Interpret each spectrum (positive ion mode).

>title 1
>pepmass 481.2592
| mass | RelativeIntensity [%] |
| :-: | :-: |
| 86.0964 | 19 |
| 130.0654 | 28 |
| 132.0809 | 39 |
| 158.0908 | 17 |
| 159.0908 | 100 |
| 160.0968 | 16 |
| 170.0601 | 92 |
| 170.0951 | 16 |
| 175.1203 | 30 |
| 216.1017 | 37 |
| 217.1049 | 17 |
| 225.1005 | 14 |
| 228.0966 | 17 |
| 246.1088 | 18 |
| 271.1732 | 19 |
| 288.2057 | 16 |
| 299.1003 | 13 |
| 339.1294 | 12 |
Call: Small ions: 159.0908 C10H11N2+, 132.0809 C9H10N+, 130.0654 C9H8N+, 86.0964 C5H12N+. Commonly read as 159.0908 (tryptophan immonium), 130.0654 (indole methylene), 86.0964 (leucine or isoleucine immonium), though other structures fit. Observed at 3.6 min.

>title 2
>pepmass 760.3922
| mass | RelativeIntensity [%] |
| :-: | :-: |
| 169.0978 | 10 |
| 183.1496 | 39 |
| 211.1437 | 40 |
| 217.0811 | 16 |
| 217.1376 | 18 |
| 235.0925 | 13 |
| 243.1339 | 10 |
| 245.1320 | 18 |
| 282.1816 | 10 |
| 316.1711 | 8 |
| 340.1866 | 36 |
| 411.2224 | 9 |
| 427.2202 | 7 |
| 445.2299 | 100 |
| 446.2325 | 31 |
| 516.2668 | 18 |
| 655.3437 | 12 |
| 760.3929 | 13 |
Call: Likely formula C33H57N7O11S ([M+H]+, ion C33H58N7O11S+). (p = 0.75). Observed at 3.7 min.
Fragment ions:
m/z 169.0978 C8H13N2O2+
m/z 183.1496 C10H19N2O+
m/z 211.1437 C11H19N2O2+
m/z 217.0811 C8H13N2O5+
m/z 282.1816 C14H24N3O3+
m/z 655.3437 C33H47N6O8+ loss of H11NO3S
m/z 760.3929 precursor

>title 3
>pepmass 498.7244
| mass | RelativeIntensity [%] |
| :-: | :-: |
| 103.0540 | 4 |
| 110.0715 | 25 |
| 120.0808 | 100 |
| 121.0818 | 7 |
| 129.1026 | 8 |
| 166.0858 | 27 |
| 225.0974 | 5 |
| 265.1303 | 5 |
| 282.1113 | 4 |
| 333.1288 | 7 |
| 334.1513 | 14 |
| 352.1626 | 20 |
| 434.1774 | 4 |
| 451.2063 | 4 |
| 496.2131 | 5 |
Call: Small ions: 129.1026 C6H13N2O+, 120.0808 C8H10N+. Commonly read as 120.0808 (phenylalanine immonium), though other structures fit. Observed at 3.7 min.

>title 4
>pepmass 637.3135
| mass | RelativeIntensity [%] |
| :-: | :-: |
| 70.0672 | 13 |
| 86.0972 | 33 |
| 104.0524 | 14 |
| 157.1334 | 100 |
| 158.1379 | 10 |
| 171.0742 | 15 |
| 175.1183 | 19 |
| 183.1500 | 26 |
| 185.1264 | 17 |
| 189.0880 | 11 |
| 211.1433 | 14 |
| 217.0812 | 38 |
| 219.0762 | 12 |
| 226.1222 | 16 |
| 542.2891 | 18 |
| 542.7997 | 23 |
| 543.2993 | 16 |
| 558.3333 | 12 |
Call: Small ions: 157.1334 C8H17N2O+. Observed at 3.7 min.

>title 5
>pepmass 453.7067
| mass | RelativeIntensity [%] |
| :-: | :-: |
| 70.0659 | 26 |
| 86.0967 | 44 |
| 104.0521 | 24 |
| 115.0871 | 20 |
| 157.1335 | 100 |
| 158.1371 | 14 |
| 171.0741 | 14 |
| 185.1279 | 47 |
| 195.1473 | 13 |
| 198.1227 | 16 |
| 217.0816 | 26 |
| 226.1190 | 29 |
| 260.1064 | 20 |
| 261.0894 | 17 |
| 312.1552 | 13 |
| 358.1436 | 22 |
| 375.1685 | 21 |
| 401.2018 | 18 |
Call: Small ions: 157.1335 C8H17N2O+, 115.0871 C5H11N2O+, 86.0967 C5H12N+. Commonly read as 86.0967 (leucine or isoleucine immonium), though other structures fit. Observed at 3.7 min.

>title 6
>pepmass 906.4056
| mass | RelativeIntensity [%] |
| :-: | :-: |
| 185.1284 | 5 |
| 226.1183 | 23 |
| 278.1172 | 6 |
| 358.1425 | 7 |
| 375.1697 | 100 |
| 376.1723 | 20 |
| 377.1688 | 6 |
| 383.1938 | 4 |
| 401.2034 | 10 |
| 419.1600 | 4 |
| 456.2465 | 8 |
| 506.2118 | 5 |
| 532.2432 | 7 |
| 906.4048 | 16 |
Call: [M+H]+ of C37H63N9O13S2; a weak lead is CSCCC(NC(=O)C(CCC(N)=O)NC(=O)C1CCCN1C(=O)C(CCSC)NC(=O)C(CC(=O)O)NC(=O)C(NC(=O)C(CC(C)C)NC(=O)C(C)N)C(C)O)C(=O)O or something close to it. (p = 0.52). Observed at 3.7 min.
Candidates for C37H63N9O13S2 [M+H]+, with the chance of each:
40% CSCCC(NC(=O)C(CCC(N)=O)NC(=O)C1CCCN1C(=O)C(CCSC)NC(=O)C(CC(=O)O)NC(=O)C(NC(=O)C(CC(C)C)NC(=O)C(C)N)C(C)O)C(=O)O
3% CSCCC(NC(=O)C(CCC(N)=O)NC(=O)C1CCCN1C(=O)C(CCSC)NC(=O)C(CC(=O)O)NC(=O)C(NC(=O)C(C)NC(=O)C(N)CC(C)C)C(C)O)C(=O)O (in silico)
57% none of these
Fragment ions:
m/z 185.1284 C9H17N2O2+
m/z 906.4048 precursor

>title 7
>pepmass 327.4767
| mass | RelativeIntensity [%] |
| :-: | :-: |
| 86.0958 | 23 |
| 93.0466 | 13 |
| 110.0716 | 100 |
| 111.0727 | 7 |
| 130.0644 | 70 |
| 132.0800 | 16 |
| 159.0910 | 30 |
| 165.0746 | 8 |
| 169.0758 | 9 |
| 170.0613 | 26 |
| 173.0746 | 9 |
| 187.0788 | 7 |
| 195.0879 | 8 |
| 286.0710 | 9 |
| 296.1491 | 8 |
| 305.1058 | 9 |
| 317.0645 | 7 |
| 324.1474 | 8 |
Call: Small ions: 86.0958 C5H12N+. Commonly read as 86.0958 (leucine or isoleucine immonium), though other structures fit. Observed at 3.8 min.

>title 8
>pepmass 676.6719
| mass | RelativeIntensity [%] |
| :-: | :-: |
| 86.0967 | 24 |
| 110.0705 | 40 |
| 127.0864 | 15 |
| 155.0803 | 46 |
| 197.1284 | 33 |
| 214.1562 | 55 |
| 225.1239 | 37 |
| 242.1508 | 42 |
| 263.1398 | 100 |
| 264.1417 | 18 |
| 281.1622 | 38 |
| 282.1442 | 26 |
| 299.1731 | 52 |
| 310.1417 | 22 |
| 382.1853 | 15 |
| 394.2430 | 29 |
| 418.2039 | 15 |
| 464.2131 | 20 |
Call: Small ions: 127.0864 C6H11N2O+, 110.0705 C5H8N3+, 86.0967 C5H12N+. Commonly read as 110.0705 (histidine immonium), 86.0967 (leucine or isoleucine immonium), though other structures fit. Observed at 3.9 min.

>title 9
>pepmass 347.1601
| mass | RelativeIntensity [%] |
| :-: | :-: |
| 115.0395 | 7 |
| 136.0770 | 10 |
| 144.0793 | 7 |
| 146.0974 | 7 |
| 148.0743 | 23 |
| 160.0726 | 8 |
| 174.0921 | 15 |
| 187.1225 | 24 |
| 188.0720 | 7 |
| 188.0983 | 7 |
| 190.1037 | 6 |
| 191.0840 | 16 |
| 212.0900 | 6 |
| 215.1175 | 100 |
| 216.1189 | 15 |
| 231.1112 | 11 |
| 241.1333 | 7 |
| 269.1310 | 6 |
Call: Ion formula probably C18H23N2O5+. (p = 0.59). Observed at 4.7 min.
Fragment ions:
m/z 115.0395 C5H7O3+
m/z 187.1225 C12H15N2+ loss of C6H8O5
m/z 215.1175 C13H15N2O+ loss of C5H8O4
m/z 241.1333 C15H17N2O+ loss of C3H6O4

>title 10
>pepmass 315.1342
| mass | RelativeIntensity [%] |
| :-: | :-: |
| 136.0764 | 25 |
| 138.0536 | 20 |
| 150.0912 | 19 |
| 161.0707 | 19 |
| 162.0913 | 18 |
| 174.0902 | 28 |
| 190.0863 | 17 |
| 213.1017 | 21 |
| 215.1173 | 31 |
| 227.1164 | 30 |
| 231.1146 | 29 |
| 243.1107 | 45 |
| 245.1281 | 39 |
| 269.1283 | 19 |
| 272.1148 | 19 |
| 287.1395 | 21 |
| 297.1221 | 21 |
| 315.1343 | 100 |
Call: Ion formula probably C17H19N2O4+. (p = 0.56). Observed at 4.9 min.
Fragment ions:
m/z 136.0764 C8H10NO+ loss of C9H9NO3
m/z 150.0912 C9H12NO+ loss of C8H7NO3
m/z 161.0707 C9H9N2O+ loss of C8H10O3
m/z 162.0913 C10H12NO+ loss of C7H7NO3
m/z 174.0902 C11H12NO+ loss of C6H7NO3
m/z 190.0863 C11H12NO2+ loss of C6H7NO2
m/z 213.1017 C13H13N2O+ loss of C4H6O3
m/z 215.1173 C13H15N2O+ loss of C4H4O3
m/z 245.1281 C14H17N2O2+ loss of C3H2O2
m/z 269.1283 C16H17N2O2+ loss of CH2O2
m/z 272.1148 C15H16N2O3+•
m/z 287.1395 C16H19N2O3+ loss of CO
m/z 297.1221 C17H17N2O3+ loss of H2O
m/z 315.1343 precursor

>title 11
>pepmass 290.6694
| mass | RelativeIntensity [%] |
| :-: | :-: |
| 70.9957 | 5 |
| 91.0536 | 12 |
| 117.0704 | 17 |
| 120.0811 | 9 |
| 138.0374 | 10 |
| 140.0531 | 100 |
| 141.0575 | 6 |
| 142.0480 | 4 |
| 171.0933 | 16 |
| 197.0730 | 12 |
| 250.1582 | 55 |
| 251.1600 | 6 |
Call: No annotation. Observed at 5.0 min.

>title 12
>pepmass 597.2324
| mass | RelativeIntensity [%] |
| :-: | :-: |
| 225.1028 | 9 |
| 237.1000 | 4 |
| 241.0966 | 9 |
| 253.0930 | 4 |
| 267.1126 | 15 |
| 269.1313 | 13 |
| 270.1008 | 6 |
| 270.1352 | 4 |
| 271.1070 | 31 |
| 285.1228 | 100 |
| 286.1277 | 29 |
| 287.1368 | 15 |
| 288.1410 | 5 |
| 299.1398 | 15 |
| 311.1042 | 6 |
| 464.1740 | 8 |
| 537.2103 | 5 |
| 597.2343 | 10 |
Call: Likely formula C33H32N4O7 ([M+H]+, ion C33H33N4O7+). (p = 0.80). Observed at 5.1 min.
Fragment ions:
m/z 225.1028 C14H13N2O+
m/z 241.0966 C14H13N2O2+
m/z 253.0930 C10H13N4O4+
m/z 267.1126 C16H15N2O2+
m/z 269.1313 C21H17+
m/z 271.1070 C15H15N2O3+
m/z 285.1228 C16H17N2O3+
m/z 287.1368 C13H21NO6+•
m/z 299.1398 C17H19N2O3+
m/z 464.1740 C32H22N3O+ loss of CH11NO6
m/z 537.2103 C31H29N4O5+ loss of C2H4O2
m/z 597.2343 precursor

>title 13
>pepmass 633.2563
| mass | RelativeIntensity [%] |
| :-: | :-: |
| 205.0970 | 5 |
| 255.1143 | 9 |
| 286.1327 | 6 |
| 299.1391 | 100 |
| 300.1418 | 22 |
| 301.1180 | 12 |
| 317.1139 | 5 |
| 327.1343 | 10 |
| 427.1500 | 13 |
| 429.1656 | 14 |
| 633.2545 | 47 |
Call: Ion formula probably C33H37N4O9+. (p = 0.66). Observed at 5.1 min.
Fragment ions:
m/z 205.0970 C11H13N2O2+
m/z 286.1327 C19H16N3+
m/z 299.1391 C17H19N2O3+
m/z 301.1180 C16H17N2O4+
m/z 317.1139 C16H17N2O5+
m/z 327.1343 C18H19N2O4+
m/z 427.1500 C22H23N2O7+
m/z 429.1656 C22H25N2O7+
m/z 633.2545 precursor

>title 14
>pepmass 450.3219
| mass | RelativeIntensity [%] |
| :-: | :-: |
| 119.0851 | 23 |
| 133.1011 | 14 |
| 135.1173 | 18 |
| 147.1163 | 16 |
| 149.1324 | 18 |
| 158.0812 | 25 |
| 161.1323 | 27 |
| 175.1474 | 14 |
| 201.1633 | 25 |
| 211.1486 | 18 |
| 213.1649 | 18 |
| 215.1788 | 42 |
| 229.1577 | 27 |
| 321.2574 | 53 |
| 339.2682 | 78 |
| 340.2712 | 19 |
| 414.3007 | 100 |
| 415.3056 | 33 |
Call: [M+H]+ of C26H43NO5, probably Glycoursodeoxycholic acid, CC(CCC(=O)NCC(=O)O)C1CCC2C3C(O)CC4CC(O)CCC4(C)C3CCC12C. Likely class: Steroids and steroid derivatives. (p = 0.82). Observed at 5.2 min.
Candidates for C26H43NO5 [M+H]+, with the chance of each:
82% Glycoursodeoxycholic acid, CC(CCC(=O)NCC(=O)O)C1CCC2C3C(O)CC4CC(O)CCC4(C)C3CCC12C
3% glycodeoxycholic acid, CC(CCC(=O)NCC(=O)O)C1CCC2C3CCC4CC(O)CCC4(C)C3CC(O)C12C
15% none of these
Fragment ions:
m/z 119.0851 C9H11+
m/z 133.1011 C10H13+
m/z 135.1173 C10H15+
m/z 147.1163 C11H15+
m/z 149.1324 C11H17+
m/z 158.0812 C7H12NO3+ from *C(C)CCC(=O)NCC(=O)O
m/z 161.1323 C12H17+
m/z 175.1474 C13H19+
m/z 201.1633 C15H21+
m/z 211.1486 C16H19+
m/z 215.1788 C16H23+
m/z 229.1577 C16H21O+
m/z 321.2574 C24H33+ loss of C2H11NO5
m/z 339.2682 C24H35O+ loss of C2H9NO4
m/z 414.3007 C26H40NO3+ loss of 2 H2O

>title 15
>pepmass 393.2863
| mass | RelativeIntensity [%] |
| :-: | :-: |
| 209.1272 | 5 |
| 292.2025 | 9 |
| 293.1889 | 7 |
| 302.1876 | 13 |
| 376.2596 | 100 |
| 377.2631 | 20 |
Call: [M+NH4]+ of C21H33N3O3; best candidate, uncertain: CC(C)(C)C(=O)Nc1cc(NC(=O)C(C)(C)C)cc(NC(=O)C(C)(C)C)c1. (p = 0.67). Observed at 5.5 min.
Candidates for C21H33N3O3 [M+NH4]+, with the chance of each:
67% CC(C)(C)C(=O)Nc1cc(NC(=O)C(C)(C)C)cc(NC(=O)C(C)(C)C)c1
5% N-[3,5-bis(2-methylbutanoylamino)phenyl]-2-methylbutanamide, CCC(C)C(=O)Nc1cc(NC(=O)C(C)CC)cc(NC(=O)C(C)CC)c1
28% none of these
Fragment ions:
m/z 209.1272 C11H17N2O2+ loss of C10H20N2O
m/z 292.2025 C16H26N3O2+ loss of C5H11NO
m/z 302.1876 C19H26O3+•
m/z 376.2596 C21H34N3O3+ loss of NH3

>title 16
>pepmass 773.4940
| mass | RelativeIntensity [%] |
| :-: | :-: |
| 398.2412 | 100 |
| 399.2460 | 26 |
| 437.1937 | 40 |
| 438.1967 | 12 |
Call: Ion formula probably C42H66N6NaO6+. (p = 0.59). Observed at 5.5 min.
Fragment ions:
m/z 398.2412 C21H33N3NaO3+

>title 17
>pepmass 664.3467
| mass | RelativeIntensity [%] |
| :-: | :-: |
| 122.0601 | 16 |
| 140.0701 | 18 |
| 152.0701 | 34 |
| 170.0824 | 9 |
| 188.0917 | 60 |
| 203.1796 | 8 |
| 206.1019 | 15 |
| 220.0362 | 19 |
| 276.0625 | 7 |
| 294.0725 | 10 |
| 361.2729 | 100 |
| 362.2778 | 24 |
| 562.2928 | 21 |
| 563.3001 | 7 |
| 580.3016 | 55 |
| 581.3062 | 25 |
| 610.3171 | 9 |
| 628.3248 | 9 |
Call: Likely formula C31H54NO12P ([M+H]+, ion C31H55NO12P+). (p = 0.81). Observed at 5.6 min.
Candidates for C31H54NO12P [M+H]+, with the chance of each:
13% CCCCCC=CCC=CCC=CCC=CCCCC(=O)OC(CO)COP(=O)(O)OCCNCC1(O)OCC(O)C(O)C1O (in silico)
6% CCCCCC=CCC=CCC=CCC=CCCCC(=O)OCC(O)COP(=O)(O)OCCNCC1(O)OCC(O)C(O)C1O (in silico)
81% none of these
Fragment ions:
m/z 122.0601 C7H8NO+
m/z 140.0701 C7H10NO2+
m/z 152.0701 C8H10NO2+
m/z 188.0917 C8H14NO4+
m/z 203.1796 C15H23+
m/z 206.1019 C8H16NO5+
m/z 220.0362 C7H11NO5P+
m/z 276.0625 C10H15NO6P+
m/z 294.0725 C10H17NO7P+
m/z 361.2729 C23H37O3+
m/z 562.2928 C30H45NO7P+ loss of CH10O5
m/z 580.3016 C30H47NO8P+ loss of CH8O4
m/z 628.3248 C31H51NO10P+ loss of 2 H2O

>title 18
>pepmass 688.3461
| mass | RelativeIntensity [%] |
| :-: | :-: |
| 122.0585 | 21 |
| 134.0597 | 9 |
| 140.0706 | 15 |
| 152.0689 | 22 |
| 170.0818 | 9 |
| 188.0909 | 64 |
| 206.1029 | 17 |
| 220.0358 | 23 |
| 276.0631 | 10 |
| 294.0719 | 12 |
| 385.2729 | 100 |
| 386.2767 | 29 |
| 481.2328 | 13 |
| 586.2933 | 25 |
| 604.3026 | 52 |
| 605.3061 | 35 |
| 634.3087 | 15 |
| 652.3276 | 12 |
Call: [M+H]+ of C33H54NO12P; a weak lead is CCC=CCC=CCC=CCC=CCC=CCC=CCCC(=O)OC(CO)COP(=O)(O)OCCNCC1(O)OCC(O)C(O)C1O or something close to it. (p = 0.51). Observed at 5.6 min.
Candidates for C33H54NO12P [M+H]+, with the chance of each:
21% CCC=CCC=CCC=CCC=CCC=CCC=CCCC(=O)OC(CO)COP(=O)(O)OCCNCC1(O)OCC(O)C(O)C1O
21% CCC=CCC=CCC=CCC=CCC=CCC=CCCC(=O)OCC(O)COP(=O)(O)OCCNCC1(O)OCC(O)C(O)C1O
58% none of these
Fragment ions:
m/z 134.0597 C8H8NO+
m/z 140.0706 C7H10NO2+
m/z 170.0818 C8H12NO3+
m/z 188.0909 C8H14NO4+
m/z 206.1029 C8H16NO5+
m/z 220.0358 C7H11NO5P+
m/z 276.0631 C10H15NO6P+
m/z 385.2729 C25H37O3+
m/z 481.2328 C25H38O7P+
m/z 586.2933 C32H45NO7P+ loss of CH10O5
m/z 604.3026 C32H47NO8P+ loss of CH8O4
m/z 605.3061 C29H50O11P+ loss of C4H5NO
m/z 634.3087 C30H51O12P+•

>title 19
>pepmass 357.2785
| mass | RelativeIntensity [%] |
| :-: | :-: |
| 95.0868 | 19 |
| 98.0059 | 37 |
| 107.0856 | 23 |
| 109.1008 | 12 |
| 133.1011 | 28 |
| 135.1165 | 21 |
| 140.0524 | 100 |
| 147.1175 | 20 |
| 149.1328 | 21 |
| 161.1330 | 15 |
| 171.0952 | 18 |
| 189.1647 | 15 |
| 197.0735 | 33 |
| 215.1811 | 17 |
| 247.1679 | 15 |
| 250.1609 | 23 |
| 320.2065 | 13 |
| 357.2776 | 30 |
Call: Small ions: 149.1328 C11H17+, 135.1165 C10H15+, 133.1011 C10H13+, 109.1008 C8H13+, 107.0856 C8H11+. Observed at 5.6 min.

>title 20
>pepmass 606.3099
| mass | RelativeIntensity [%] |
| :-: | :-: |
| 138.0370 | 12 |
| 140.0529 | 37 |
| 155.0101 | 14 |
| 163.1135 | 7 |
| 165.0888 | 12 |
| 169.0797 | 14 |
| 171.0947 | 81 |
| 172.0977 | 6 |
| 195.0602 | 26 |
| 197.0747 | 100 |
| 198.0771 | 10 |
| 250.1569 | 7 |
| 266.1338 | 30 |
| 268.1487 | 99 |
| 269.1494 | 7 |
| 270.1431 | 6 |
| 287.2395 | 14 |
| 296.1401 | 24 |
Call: [M+H]+ of C33H43N5O4S, probably CC(C)c1nc(CN(C)C(=O)NC(C(=O)NC(Cc2ccccc2)CC2OC(=O)NC2Cc2ccccc2)C(C)C)cs1. (p = 0.75). Observed at 5.6 min.
Candidates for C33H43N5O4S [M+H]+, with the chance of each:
75% CC(C)c1nc(CN(C)C(=O)NC(C(=O)NC(Cc2ccccc2)CC2OC(=O)NC2Cc2ccccc2)C(C)C)cs1
25% none of these
Fragment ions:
m/z 138.0370 C7H8NS+
m/z 140.0529 C7H10NS+ from *Cc1csc(C(C)C)n1
m/z 165.0888 C8H11N3O+•
m/z 169.0797 C8H13N2S+ from *N(C)Cc1csc(C(C)C)n1
m/z 171.0947 C8H15N2S+ from *N(C)Cc1csc(C(C)C)n1
m/z 197.0747 C9H13N2OS+ from *C(=O)N(C)Cc1csc(C(C)C)n1
m/z 250.1569 C10H24N3O2S+
m/z 266.1338 C15H22O2S+•
m/z 268.1487 C15H24O2S+•
m/z 287.2395 C17H35OS+

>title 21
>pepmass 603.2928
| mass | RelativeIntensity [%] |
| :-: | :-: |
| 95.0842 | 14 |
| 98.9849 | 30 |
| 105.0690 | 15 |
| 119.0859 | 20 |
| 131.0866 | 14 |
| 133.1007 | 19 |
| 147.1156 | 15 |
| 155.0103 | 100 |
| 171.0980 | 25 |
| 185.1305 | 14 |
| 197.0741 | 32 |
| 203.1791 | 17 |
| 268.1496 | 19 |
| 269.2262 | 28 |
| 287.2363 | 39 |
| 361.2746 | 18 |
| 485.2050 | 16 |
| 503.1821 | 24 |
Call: Small ions: 133.1007 C10H13+, 119.0859 C9H11+, 105.0690 C8H9+. Observed at 5.8 min.

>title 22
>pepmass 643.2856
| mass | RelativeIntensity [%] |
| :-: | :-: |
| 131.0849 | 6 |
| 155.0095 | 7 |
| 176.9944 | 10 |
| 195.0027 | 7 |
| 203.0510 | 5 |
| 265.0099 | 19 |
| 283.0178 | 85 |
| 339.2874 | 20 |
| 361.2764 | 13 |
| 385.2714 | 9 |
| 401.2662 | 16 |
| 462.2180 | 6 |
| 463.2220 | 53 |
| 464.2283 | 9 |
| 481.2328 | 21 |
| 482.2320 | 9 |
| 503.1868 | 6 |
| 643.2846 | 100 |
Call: A weak lead: LPI 20:4, C29H49O12P, [M+Na]+. (p = 0.55). Observed at 5.8 min.
Fragment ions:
m/z 131.0849 C10H11+
m/z 195.0027 C3H9NaO6P+
m/z 283.0178 C6H13NaO9P+
m/z 463.2220 C23H37NaO6P+ loss of C6H12O6
m/z 481.2328 C23H39NaO7P+ loss of C6H10O5
m/z 643.2846 precursor

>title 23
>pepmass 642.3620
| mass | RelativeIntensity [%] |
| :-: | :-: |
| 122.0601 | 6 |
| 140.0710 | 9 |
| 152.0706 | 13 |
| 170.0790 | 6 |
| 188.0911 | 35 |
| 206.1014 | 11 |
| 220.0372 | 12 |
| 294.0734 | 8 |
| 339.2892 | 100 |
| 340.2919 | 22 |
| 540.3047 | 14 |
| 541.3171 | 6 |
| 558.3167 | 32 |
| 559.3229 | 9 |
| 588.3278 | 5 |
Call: Small ions: 152.0706 C8H10NO2+, 140.0710 C7H10NO2+, 122.0601 C7H8NO+. Observed at 5.8 min.

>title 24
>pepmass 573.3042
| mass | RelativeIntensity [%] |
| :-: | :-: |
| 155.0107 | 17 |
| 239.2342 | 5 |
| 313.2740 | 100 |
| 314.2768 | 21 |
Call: Likely the lipid LPI 16:0 (C25H49O12P, [M+H]+). (p = 0.90). Observed at 5.9 min.
Fragment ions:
m/z 155.0107 C3H8O5P+
m/z 313.2740 C19H37O3+

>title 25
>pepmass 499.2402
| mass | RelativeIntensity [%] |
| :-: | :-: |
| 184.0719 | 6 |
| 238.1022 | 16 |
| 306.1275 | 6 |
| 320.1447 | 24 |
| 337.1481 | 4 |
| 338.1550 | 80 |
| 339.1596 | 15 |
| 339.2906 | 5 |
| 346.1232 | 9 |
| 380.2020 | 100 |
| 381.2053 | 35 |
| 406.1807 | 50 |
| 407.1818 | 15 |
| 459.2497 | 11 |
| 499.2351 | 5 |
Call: [M+H]+ of C31H31FN2O3, probably CC(C)c1c(C(=O)Nc2ccccc2)c(-c2ccccc2)c(-c2ccc(F)cc2)n1CCCCC(=O)O. (p = 0.73). Observed at 5.9 min.
Candidates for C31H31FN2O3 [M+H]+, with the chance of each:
73% CC(C)c1c(C(=O)Nc2ccccc2)c(-c2ccccc2)c(-c2ccc(F)cc2)n1CCCCC(=O)O
27% none of these
Fragment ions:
m/z 238.1022 C16H13FN+
m/z 320.1447 C21H19FNO+ loss of C10H13NO2
m/z 346.1232 C22H17FNO2+ loss of C9H15NO
m/z 499.2351 precursor

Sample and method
Source: Homo sapiens
Instrument: maXis
Sample: method: C18 reverse phase, positive ESI, Bruker maXis Impact HD; clinical group: AIDS; material: blood plasma; extract: ethanol-water (9:1)
Dataset: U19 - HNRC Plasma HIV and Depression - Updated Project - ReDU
Keywords: HNRC, Plasma, HIV, Depression
